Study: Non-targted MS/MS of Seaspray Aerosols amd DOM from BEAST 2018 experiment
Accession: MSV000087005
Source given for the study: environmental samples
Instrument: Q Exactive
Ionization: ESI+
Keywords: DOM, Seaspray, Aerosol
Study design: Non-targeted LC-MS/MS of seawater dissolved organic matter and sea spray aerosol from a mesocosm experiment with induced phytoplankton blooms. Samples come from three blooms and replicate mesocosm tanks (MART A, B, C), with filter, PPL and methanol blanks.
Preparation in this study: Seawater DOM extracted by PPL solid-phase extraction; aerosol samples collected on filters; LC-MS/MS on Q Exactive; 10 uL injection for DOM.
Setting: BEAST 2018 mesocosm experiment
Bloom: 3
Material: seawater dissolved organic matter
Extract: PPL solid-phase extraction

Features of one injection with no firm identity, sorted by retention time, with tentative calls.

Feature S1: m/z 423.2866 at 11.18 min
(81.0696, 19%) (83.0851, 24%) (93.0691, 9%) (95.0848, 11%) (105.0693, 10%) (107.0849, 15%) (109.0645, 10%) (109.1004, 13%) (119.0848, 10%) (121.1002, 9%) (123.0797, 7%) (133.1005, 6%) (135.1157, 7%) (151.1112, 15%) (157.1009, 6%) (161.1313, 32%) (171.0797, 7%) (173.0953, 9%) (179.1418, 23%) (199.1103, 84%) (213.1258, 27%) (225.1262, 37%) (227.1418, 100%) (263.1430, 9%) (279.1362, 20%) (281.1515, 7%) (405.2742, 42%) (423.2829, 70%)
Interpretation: Fragments with one fitting formula: 161.1313 C12H17+, 151.1112 C10H15O+, 135.1157 C10H15+, 133.1005 C10H13+, 123.0797 C8H11O+, 121.1002 C9H13+, 119.0848 C9H11+, 109.1004 C8H13+, 109.0645 C7H9O+, 107.0849 C8H11+, 105.0693 C8H9+, 95.0848 C7H11+, 93.0691 C7H9+, 83.0851 C6H11+, 81.0696 C6H9+.

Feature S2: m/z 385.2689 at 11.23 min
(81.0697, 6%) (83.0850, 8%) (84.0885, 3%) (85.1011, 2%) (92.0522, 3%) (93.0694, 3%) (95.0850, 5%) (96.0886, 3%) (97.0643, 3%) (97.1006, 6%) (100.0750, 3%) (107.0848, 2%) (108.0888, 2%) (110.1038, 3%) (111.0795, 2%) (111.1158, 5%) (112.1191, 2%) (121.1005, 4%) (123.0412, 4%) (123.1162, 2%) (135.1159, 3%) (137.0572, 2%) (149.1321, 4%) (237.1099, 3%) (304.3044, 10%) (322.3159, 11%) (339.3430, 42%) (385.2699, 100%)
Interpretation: Best ion formula, uncertain: C20H42KO4+. This ion alone may not settle the call.

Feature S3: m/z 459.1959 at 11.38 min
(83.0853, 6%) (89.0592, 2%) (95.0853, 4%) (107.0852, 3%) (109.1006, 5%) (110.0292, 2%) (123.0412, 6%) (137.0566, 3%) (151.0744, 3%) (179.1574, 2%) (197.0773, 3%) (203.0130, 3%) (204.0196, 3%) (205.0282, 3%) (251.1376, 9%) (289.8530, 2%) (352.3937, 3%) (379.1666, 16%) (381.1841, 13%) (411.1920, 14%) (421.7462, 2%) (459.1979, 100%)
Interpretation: Neutral losses: CH4S to 411.1920. Fragments with one fitting formula: 151.0744 C9H11O2+, 109.1006 C8H13+, 107.0852 C8H11+, 95.0853 C7H11+, 89.0592 C4H9O2+, 83.0853 C6H11+.

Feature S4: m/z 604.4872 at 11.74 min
(87.0436, 33%)(C4H7O2+) (121.0640, 16%)(C8H9O+) (163.0744, 12%)(C10H11O2+) (177.1263, 100%)(C12H17O+) (207.1004, 59%)(C12H15O3+) (219.1369, 8%)(C14H19O2+) (263.1626, 67%)(C16H23O3+) (362.2640, 5%)(C20H37NNaO3+) (604.4873, 53%)(precursor)
Interpretation: C35H67NNaO5+; most likely C35H67NO5 as [M+Na]+. No structure assigned. This ion alone may not settle the call. Confidence 0.90.

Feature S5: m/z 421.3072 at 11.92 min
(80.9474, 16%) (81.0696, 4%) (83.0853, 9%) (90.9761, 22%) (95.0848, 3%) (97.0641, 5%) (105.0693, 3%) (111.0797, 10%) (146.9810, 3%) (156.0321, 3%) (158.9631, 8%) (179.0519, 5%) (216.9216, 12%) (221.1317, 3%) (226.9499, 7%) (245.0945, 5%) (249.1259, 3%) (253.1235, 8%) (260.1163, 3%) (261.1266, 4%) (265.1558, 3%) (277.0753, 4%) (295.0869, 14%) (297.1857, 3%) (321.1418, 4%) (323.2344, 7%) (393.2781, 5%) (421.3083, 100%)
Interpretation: Fragments with one fitting formula: 111.0797 C7H11O+, 105.0693 C8H9+, 97.0641 C6H9O+, 95.0848 C7H11+, 83.0853 C6H11+, 81.0696 C6H9+.

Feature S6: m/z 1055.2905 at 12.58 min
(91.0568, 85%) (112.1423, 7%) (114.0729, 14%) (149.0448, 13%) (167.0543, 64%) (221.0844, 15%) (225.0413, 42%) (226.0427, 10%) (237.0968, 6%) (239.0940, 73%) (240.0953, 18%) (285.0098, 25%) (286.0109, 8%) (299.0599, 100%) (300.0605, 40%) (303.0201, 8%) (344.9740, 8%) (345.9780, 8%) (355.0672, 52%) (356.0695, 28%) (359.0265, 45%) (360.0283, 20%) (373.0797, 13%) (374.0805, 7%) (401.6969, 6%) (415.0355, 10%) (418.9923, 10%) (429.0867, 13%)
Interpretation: Likely siloxane background ion. Confidence 0.95.
